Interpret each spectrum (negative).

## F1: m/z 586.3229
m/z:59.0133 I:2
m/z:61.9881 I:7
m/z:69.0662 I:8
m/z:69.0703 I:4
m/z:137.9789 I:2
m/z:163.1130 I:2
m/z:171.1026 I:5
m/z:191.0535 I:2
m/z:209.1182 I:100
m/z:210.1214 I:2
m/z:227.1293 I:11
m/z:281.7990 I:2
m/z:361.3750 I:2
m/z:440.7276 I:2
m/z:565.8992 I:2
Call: Tentative formulas, best first: C29H48NO11- (60% of fragment height). Under C29H48NO11-: peaks explained: 227.1293 C12H19O4-, 209.1182 C12H17O3-, 171.1026 C9H15O3-. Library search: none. CE 27.5.

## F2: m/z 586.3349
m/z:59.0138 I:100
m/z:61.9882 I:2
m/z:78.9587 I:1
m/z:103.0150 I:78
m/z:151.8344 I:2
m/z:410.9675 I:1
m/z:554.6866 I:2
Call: Tentative formulas, best first: C28H48N3O10- (80% of fragment height). If right, neutral C28H49N3O10, [M-H]-. Under C28H48N3O10-: fragments: 103.0150 C2H3N2O3-, 59.0138 C2H3O2-. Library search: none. CE 27.5.

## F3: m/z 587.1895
m/z:59.0137 I:29 assignment:C2H3O2-
m/z:71.0138 I:25 assignment:C3H3O2-
m/z:84.9909 I:4
m/z:85.0294 I:6 assignment:C4H5O2-
m/z:89.0243 I:38 assignment:C3H5O3-
m/z:96.9601 I:5
m/z:99.0089 I:11 assignment:C4H3O3-
m/z:101.0244 I:11 assignment:C4H5O3-
m/z:106.0427 I:8
m/z:125.0247 I:24 assignment:C6H5O3-
m/z:131.0348 I:9 assignment:C5H7O4-
m/z:149.0454 I:10 assignment:C5H9O5-
m/z:191.0562 I:5 assignment:C7H11O6-
m/z:204.0237 I:5
m/z:233.0657 I:22
m/z:257.1180 I:16 assignment:C16H17O3-
m/z:273.1682 I:4
m/z:293.0877 I:100 assignment:C11H17O9-
m/z:551.2101 I:16
m/z:587.1858 I:31 assignment:precursor
Call: Ion formula probably C27H36ClO12-. CE 27.5.

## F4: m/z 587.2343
m/z:59.0138 I:100 assignment:C2H3O2-
m/z:61.9882 I:9
m/z:71.0137 I:8 assignment:C3H3O2-
m/z:73.0295 I:2
m/z:85.0295 I:4 assignment:C4H5O2-
m/z:89.0245 I:2
m/z:93.0347 I:1
m/z:95.0503 I:2
m/z:101.0243 I:7 assignment:C4H5O3-
m/z:113.0244 I:4
m/z:139.0404 I:3
m/z:161.0456 I:4 assignment:C6H9O5-
m/z:161.0979 I:2
m/z:161.1336 I:10 assignment:C12H17-
m/z:187.1127 I:29 assignment:C13H15O-
m/z:191.0570 I:2
m/z:205.1231 I:16 assignment:C13H17O2-
m/z:251.1135 I:17 assignment:C10H19O7-
m/z:439.2335 I:11 assignment:C23H35O8- (loss of C4H4O6)
m/z:483.2218 I:5
m/z:501.2303 I:3
m/z:543.2437 I:11 assignment:C26H39O12- (loss of CO2)
Call: Ion formula probably C27H39O14-. CE 27.5.

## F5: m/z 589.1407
m/z:59.0136 I:2
m/z:69.0344 I:2
m/z:71.0138 I:8 assignment:C3H3O2-
m/z:95.0137 I:1
m/z:96.9600 I:19
m/z:101.0246 I:3
m/z:113.0244 I:8 assignment:C5H5O3-
m/z:114.9343 I:1
m/z:115.0037 I:6 assignment:C4H3O4-
m/z:116.9282 I:1
m/z:123.0087 I:12
m/z:138.0322 I:18 assignment:C7H6O3-•
m/z:139.0400 I:2
m/z:153.0555 I:9 assignment:C8H9O3-
m/z:161.0453 I:2
m/z:166.9983 I:9
m/z:182.0221 I:40 assignment:C8H6O5-•
m/z:197.0454 I:100 assignment:C9H9O5-
m/z:275.0781 I:1
m/z:359.0981 I:50 assignment:C15H19O10-
m/z:360.1023 I:1
m/z:473.1286 I:4 assignment:C20H25O13- (loss of C4H4O4)
Call: Ion formula probably C24H29O17-. CE 27.5.

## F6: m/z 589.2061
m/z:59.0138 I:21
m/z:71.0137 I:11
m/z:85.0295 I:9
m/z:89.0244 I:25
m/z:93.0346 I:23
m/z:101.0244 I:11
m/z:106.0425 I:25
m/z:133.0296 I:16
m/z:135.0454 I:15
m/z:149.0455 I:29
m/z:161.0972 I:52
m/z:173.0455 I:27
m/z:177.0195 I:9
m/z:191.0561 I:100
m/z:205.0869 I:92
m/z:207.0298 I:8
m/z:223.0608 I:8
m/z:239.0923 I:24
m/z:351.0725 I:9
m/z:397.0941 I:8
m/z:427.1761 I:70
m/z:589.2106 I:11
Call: By mass alone: 101.0244 C4H5O3-, 93.0346 C6H5O-, 89.0244 C3H5O3-, 85.0295 C4H5O2-, 71.0137 C3H3O2-, 59.0138 C2H3O2-. Possible markers: 93.0346 (phenolate), 89.0244 (lactate). Tentative formulas, best first: C33H33O10- (100% of fragment height). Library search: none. CE 27.5.

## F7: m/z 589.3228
m/z:59.0138 I:100 assignment:C2H3O2-
m/z:61.9883 I:6
m/z:69.1029 I:5
m/z:71.0138 I:19 assignment:C3H3O2-
m/z:73.0294 I:6 assignment:C3H5O2-
m/z:83.0138 I:4
m/z:85.0295 I:12 assignment:C4H5O2-
m/z:93.0346 I:5 assignment:C6H5O-
m/z:101.0245 I:12 assignment:C4H5O3-
m/z:113.0245 I:9 assignment:C5H5O3-
m/z:137.0244 I:7 assignment:C7H5O3-
m/z:139.0400 I:8 assignment:C7H7O3-
m/z:201.1129 I:4 assignment:C10H17O4-
m/z:209.1183 I:23 assignment:C12H17O3-
m/z:389.2180 I:4 assignment:C19H33O8-
m/z:390.2266 I:6
m/z:405.2124 I:4
m/z:422.2150 I:5
m/z:467.3014 I:4
m/z:485.3118 I:48 assignment:C26H45O8- (loss of C3H4O4)
m/z:486.3156 I:4
m/z:503.3217 I:18 assignment:C26H47O9- (loss of C3H2O3)
Call: Ion C29H49O12-, likely [M-H]- of C29H50O12; structure open. CE 27.5.

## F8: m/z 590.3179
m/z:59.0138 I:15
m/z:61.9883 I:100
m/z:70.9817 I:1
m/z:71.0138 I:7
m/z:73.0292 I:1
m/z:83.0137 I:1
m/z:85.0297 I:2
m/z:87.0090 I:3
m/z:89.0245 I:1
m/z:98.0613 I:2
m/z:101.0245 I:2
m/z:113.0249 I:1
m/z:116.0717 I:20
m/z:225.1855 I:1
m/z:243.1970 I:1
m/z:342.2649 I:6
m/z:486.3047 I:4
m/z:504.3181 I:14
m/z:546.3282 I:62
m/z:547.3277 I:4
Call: Mass differences fit CO2 to 546.3282, C3H2O3 to 504.3181. Tentative formulas, best first: C28H48NO12- (94% of fragment height). Under C28H48NO12-: peaks explained: 546.3282 C27H48NO10-, 504.3181 C25H46NO9-, 342.2649 C19H36NO4-, 116.0717 C5H10NO2-, 71.0138 C3H3O2-, 59.0138 C2H3O2-. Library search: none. CE 27.5.

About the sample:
Source given for the study: Stemona japonica
Mass spectrometer: Q Exactive
Project: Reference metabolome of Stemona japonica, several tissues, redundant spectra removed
